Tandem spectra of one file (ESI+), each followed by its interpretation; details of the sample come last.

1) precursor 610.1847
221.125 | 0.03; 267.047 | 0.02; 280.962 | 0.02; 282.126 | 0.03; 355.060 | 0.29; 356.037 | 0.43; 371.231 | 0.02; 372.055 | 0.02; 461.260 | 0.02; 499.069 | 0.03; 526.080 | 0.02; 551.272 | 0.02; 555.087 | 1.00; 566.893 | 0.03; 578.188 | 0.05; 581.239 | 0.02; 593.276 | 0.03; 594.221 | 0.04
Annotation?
Likely siloxane background ion. A better scan would help confirm this. (p = 0.93). It comes off at 7.7 min.

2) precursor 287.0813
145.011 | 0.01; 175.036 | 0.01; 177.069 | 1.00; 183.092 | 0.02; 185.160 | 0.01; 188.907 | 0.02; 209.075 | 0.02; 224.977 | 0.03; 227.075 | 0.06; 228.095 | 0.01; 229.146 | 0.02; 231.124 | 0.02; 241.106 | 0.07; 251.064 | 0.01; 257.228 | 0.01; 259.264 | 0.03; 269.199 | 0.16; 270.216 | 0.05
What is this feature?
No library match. Formula candidates: C10H15N4O4S+ (score 0.10, explains 43%). It comes off at 7.8 min.

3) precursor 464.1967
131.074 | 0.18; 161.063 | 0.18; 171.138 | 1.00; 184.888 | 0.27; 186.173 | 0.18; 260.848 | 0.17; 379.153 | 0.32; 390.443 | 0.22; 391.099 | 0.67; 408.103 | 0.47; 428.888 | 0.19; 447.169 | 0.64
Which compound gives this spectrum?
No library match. Formula: undetermined. Neutral losses: NH3 to 447.169. Low-mass fragments fit 171.138 C10H19O2+. It comes off at 7.9 min.

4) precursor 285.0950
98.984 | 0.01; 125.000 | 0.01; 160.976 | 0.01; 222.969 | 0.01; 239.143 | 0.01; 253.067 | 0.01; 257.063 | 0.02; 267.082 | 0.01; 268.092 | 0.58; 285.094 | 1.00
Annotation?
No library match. Formula candidates: C11H18NaO7+ (score 0.50, explains 68%). It comes off at 8.0 min.

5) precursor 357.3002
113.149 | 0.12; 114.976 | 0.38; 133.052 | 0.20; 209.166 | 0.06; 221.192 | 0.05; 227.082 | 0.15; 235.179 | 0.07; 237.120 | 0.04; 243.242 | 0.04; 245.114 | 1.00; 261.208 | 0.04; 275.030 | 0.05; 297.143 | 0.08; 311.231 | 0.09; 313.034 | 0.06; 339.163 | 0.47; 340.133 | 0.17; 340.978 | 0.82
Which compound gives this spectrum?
Composition C21H41O4+; not identified further. A better scan would help confirm this. Much of the strong signal is not assigned to this ion. It comes off at 8.4 min.

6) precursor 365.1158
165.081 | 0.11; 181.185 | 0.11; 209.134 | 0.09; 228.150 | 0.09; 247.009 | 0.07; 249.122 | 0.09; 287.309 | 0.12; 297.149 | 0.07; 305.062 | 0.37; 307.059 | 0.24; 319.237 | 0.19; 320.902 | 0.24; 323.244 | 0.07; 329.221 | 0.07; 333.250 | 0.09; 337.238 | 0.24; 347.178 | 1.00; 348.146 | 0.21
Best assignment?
Ion formula probably C23H18NaO3+. Another ion of the same compound would help confirm this. It comes off at 8.8 min.

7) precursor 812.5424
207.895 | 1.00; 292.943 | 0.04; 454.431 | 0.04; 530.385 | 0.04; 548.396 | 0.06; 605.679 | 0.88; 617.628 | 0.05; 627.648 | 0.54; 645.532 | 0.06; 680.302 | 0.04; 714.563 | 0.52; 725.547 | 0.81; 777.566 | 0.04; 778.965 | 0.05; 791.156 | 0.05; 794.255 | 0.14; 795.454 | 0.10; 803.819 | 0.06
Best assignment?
Assigned ions: 714.563 C42H77NNaO6+, 548.396 C32H54NO6+. Ion formula probably C42H80NNaO10P+. Much of the strong signal is not assigned to this ion. It comes off at 8.8 min.

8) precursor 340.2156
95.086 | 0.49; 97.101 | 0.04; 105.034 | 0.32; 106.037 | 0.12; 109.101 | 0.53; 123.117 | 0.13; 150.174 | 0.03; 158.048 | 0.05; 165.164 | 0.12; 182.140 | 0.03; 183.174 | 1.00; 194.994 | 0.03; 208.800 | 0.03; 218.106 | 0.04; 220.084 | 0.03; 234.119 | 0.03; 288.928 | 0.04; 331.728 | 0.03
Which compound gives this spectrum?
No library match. Formula: undetermined. Low-mass fragments fit 123.117 C9H15+, 109.101 C8H13+, 95.086 C7H11+. It comes off at 8.9 min.

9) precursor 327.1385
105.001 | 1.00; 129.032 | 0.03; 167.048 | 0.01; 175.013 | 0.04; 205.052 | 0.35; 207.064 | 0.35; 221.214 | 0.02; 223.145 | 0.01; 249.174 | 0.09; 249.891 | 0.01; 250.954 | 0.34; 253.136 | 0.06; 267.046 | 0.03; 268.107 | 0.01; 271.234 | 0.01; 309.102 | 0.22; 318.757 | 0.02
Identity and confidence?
Composition C23H19O2+; not identified further. A better scan would help confirm this. Much of the strong signal is not assigned to this ion. It comes off at 9.1 min.

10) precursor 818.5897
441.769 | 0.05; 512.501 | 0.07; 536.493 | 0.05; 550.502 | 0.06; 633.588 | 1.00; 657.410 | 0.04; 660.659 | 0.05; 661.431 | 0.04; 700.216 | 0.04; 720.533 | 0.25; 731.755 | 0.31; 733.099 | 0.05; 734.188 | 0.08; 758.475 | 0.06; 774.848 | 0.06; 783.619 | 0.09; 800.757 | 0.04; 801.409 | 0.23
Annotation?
Ion formula probably C44H85NO10P+. It comes off at 9.4 min.

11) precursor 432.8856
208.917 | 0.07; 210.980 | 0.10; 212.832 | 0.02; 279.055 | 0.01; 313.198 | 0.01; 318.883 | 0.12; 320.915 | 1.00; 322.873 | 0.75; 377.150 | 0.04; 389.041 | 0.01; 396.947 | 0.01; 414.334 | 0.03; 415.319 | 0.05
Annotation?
Likely inorganic or metal-containing ion. (p = 0.80). It comes off at 9.6 min.

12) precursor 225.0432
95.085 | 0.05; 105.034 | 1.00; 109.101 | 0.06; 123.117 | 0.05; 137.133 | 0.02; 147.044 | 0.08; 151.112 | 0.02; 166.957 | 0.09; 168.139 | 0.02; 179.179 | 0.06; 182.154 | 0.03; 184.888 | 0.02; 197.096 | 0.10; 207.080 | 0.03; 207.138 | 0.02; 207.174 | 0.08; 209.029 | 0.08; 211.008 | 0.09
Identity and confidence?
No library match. Formula: undetermined. It comes off at 9.6 min.

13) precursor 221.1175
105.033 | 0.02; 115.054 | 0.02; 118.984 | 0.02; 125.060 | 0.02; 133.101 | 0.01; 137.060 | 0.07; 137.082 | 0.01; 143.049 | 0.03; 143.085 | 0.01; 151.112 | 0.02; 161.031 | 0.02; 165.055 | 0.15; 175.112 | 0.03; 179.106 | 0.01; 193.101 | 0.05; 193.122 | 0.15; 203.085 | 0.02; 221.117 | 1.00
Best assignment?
Fragments: 193.122 C12H17O2+, 165.055 C9H9O3+, 137.060 C8H9O2+. C13H17O3+; most likely C13H16O3 as [M+H]+. No structure assigned. (p = 0.73). It comes off at 9.9 min.
Chance of each structure for C13H16O3 [M+H]+: 8-methoxy-2,2-dimethyl-3,4-dihydrochromene-6-carbaldehyde, COc1cc(C=O)cc2c1OC(C)(C)CC2: 0.25; something else: 0.75

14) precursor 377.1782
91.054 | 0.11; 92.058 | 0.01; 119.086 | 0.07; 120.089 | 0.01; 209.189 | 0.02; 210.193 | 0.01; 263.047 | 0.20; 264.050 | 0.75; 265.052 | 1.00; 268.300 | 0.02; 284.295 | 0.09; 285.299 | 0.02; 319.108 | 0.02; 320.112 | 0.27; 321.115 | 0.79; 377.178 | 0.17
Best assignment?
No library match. Formula: undetermined. Neutral losses: C4H8 to 321.115. Low-mass fragments fit 119.086 C9H11+, 91.054 C7H7+. It comes off at 10.8 min.

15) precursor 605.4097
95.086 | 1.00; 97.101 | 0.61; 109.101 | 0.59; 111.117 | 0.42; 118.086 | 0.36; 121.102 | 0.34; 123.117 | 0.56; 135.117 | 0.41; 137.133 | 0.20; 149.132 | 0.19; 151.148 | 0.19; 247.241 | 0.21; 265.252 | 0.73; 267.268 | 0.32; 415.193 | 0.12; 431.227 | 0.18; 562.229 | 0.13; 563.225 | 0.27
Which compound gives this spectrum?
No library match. Formula: undetermined. Low-mass fragments fit 109.101 C8H13+, 97.101 C7H13+, 95.086 C7H11+. It comes off at 11.6 min.

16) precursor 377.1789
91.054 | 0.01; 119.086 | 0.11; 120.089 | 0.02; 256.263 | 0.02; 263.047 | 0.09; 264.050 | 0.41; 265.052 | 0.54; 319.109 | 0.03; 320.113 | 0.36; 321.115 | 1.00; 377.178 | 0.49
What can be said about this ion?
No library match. Formula: undetermined. Neutral losses: C4H8 to 321.115. Low-mass fragments fit 119.086 C9H11+. It comes off at 11.9 min.

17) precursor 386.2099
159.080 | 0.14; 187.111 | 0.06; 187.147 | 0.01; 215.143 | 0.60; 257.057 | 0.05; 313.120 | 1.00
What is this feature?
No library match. Formula candidates: C19H33NO5P+ (score 0.80, explains 96%). Top candidate: [M+H]+ of C19H32NO5P. If C19H33NO5P+: assigned ions: 313.120 C15H22O5P+, 215.143 C15H19O+, 187.111 C13H15O+, 159.080 C11H11O+. It comes off at 12.2 min.

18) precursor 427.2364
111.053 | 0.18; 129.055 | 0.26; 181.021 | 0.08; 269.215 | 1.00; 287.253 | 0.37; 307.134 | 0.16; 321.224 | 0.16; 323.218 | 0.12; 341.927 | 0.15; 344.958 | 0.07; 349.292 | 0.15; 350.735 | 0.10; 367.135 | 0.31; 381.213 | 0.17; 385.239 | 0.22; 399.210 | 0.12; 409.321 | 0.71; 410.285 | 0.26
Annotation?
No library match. Formula: undetermined. Low-mass fragments fit 129.055 C6H9O3+. It comes off at 12.2 min.

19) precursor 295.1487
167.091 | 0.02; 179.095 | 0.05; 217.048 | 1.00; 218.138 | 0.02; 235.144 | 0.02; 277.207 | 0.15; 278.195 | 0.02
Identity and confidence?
Ion formula probably C23H19+. A better scan would help confirm this. Much of the strong signal is not assigned to this ion. It comes off at 12.3 min.

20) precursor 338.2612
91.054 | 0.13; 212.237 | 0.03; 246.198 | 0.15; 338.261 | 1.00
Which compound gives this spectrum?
Fragment formulas: 246.198 C14H29ClN+, 212.237 C14H30N+, 91.054 C7H7+. C21H37ClN+; most likely C21H37ClN as [M]+. No structure assigned. Likely class: Benzene and substituted derivatives. (p = 0.75). It comes off at 12.5 min.
Chance of each structure for C21H37ClN [M]+: benzyl-(12-chlorododecyl)-dimethylazanium, C[N+](C)(CCCCCCCCCCCCCl)Cc1ccccc1: 0.48; something else: 0.52

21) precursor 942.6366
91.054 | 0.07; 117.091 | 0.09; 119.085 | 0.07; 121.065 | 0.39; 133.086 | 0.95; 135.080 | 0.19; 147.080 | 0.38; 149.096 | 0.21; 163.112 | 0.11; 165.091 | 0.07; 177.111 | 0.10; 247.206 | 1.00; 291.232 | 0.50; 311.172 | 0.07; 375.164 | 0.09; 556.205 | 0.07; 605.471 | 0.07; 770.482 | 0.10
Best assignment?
Assigned ions: 291.232 C19H31O2+, 247.206 C17H27O+, 133.086 C6H13O3+. [M+NH4]+ of C47H88O17; a weak lead is CCCCCCCCCc1ccc(OCCOCCOCCOCCOCCOCCOCCOCCOCCOCCOCCOCCOCCOCCOCCOCCO)cc1 or something close to it. (p = 0.50). It comes off at 13.1 min.
Chance of each structure for C47H88O17 [M+NH4]+: CCCCCCCCCc1ccc(OCCOCCOCCOCCOCCOCCOCCOCCOCCOCCOCCOCCOCCOCCOCCOCCO)cc1: 0.13; CCCCCC(C)(CC)c1ccc(OCCOCCOCCOCCOCCOCCOCCOCCOCCOCCOCCOCCOCCOCCOCCOCCO)cc1: 0.05; CCCCCCC(C)(C)c1ccc(OCCOCCOCCOCCOCCOCCOCCOCCOCCOCCOCCOCCOCCOCCOCCOCCO)cc1: 0.04; CCCC(C)(CC(C)C)c1ccc(OCCOCCOCCOCCOCCOCCOCCOCCOCCOCCOCCOCCOCCOCCOCCOCCO)cc1: 0.03; something else: 0.75

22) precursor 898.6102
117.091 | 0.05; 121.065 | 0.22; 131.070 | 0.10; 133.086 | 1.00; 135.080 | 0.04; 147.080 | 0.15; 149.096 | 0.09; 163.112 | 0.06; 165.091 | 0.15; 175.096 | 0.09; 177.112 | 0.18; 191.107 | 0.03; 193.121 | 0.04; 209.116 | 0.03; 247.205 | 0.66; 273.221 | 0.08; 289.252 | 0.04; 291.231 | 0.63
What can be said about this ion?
Fragment formulas: 291.231 C19H31O2+, 247.205 C17H27O+, 177.112 C8H17O4+, 147.080 C10H11O+, 133.086 C6H13O3+, 121.065 C8H9O+. [M+NH4]+ of C45H84O16; a weak lead is CCCCCCCCCc1ccc(OCCOCCOCCOCCOCCOCCOCCOCCOCCOCCOCCOCCOCCOCCOCCO)cc1 or something close to it. (p = 0.52). It comes off at 13.2 min.
Chance of each structure for C45H84O16 [M+NH4]+: CCCCCCCCCc1ccc(OCCOCCOCCOCCOCCOCCOCCOCCOCCOCCOCCOCCOCCOCCOCCO)cc1: 0.17; CCCCCC(C)(CC)c1ccc(OCCOCCOCCOCCOCCOCCOCCOCCOCCOCCOCCOCCOCCOCCOCCO)cc1: 0.04; something else: 0.79

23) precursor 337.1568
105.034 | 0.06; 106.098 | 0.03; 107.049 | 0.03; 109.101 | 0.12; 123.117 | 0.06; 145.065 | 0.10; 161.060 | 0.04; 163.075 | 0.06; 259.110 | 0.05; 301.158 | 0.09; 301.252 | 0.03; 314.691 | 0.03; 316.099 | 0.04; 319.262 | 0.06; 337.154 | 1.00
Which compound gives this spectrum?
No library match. Formula: undetermined. Neutral losses: C6H6 to 259.110. Low-mass fragments fit 123.117 C9H15+, 109.101 C8H13+, 106.098 C3H12N3O+. It comes off at 13.3 min.

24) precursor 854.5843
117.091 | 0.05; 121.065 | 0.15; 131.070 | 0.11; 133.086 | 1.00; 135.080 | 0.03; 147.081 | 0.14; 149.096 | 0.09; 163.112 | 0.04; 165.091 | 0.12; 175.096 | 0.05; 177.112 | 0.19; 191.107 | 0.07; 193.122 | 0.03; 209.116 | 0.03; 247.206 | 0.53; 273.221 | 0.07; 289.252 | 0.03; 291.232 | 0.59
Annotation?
Fragment formulas: 291.232 C19H31O2+, 247.206 C17H27O+, 177.112 C8H17O4+, 133.086 C6H13O3+. [M+NH4]+ of C43H80O15; a weak lead is CCCCCCCCCc1ccc(OCCOCCOCCOCCOCCOCCOCCOCCOCCOCCOCCOCCOCCOCCO)cc1 or something close to it. (p = 0.52). It comes off at 13.6 min.
Chance of each structure for C43H80O15 [M+NH4]+: CCCCCCCCCc1ccc(OCCOCCOCCOCCOCCOCCOCCOCCOCCOCCOCCOCCOCCOCCO)cc1: 0.12; CCC(C)CCC(CC)c1ccc(OCCOCCOCCOCCOCCOCCOCCOCCOCCOCCOCCOCCOCCOCCO)cc1: 0.04; CCCCCCC(C)(C)c1ccc(OCCOCCOCCOCCOCCOCCOCCOCCOCCOCCOCCOCCOCCOCCO)cc1: 0.03; something else: 0.81

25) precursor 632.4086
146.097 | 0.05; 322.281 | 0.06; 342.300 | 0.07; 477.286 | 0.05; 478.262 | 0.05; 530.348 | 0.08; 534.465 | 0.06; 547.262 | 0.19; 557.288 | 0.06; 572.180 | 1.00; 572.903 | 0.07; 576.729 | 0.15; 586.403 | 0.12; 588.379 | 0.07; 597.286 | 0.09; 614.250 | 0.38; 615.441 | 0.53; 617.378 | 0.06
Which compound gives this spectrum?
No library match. Formula: undetermined. Neutral losses: CH2O2 to 586.403. Low-mass fragments fit 146.097 C10H12N+. It comes off at 13.7 min.

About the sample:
Organism or sample type: Homo sapiens
Mass spectrometer: LTQ Orbitrap Velos
Strain: Calu-3
Material: cultured lung cells, lipid extract
Treatment: mock infection
Time: 12 h
Method: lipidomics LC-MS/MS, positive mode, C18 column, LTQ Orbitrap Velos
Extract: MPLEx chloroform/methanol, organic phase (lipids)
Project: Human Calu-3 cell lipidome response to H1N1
